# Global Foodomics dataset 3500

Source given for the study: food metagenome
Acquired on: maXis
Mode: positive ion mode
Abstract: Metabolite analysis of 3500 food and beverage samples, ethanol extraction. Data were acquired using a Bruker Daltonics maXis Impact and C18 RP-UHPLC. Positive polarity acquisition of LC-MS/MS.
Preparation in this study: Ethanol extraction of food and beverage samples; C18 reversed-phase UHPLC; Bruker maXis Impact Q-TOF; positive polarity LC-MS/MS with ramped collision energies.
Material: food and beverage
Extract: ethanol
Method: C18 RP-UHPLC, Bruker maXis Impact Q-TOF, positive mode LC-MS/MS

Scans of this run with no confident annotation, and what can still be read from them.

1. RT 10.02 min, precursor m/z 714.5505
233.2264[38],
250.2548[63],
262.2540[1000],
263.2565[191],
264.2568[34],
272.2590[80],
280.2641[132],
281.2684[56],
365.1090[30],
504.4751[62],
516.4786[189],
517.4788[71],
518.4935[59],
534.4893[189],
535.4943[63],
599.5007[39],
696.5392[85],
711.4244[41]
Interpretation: Tentatively the lipid HexCer 34:2;O3 (C40H75NO9, [M+H]+).
Peak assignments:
  250.2548 C17H32N+
  262.2540 C18H32N+
  272.2590 C16H34NO2+
  280.2641 C18H34NO+
  516.4786 C34H62NO2+
  517.4788 C38H61+
  518.4935 C34H64NO2+
  534.4893 C34H64NO3+
  696.5392 C40H74NO8+ loss of H2O

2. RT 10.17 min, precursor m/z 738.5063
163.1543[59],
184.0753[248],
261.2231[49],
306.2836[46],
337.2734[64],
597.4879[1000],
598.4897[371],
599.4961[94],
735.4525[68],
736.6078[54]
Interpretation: Composition C41H73NO8P+; not identified further.

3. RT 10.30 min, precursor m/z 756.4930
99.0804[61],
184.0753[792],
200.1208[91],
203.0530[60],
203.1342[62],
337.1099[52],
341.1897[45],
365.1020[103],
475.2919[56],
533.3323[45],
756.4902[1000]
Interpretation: Tentatively the lipid PS 34:4 (C40H70NO10P, [M+H]+). A better scan would help confirm this.
Peak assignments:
  99.0804 C6H11O+
  756.4902 precursor

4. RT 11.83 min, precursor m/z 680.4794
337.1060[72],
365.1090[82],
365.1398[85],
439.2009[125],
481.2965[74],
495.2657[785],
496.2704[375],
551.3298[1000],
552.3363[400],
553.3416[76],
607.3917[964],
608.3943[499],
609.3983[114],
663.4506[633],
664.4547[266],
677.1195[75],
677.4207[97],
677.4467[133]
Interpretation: Tentative composition C42H67NO4P+. Class: Organic phosphoric acids and derivatives.
Peak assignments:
  495.2657 C30H40O4P+
  551.3298 C34H48O4P+
  607.3917 C38H56O4P+ loss of C4H11N
  608.3943 C37H55NO4P+ loss of C5H12

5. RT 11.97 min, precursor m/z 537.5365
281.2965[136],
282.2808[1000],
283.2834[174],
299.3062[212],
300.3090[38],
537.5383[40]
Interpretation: Tentatively N-[2-(hexadecanoylamino)ethyl]hexadecanamide, CCCCCCCCCCCCCCCC(=O)NCCNC(=O)CCCCCCCCCCCCCCC or a related isomer (C34H68N2O2, [M+H]+). Class: Fatty Acyls.
Possible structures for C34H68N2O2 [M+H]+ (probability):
  N-[2-(hexadecanoylamino)ethyl]hexadecanamide, CCCCCCCCCCCCCCCC(=O)NCCNC(=O)CCCCCCCCCCCCCCC, p=68%
  something else, p=32%
Peak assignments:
  281.2965 C18H37N2+
  282.2808 C18H36NO+
  299.3062 C18H39N2O+
  537.5383 precursor
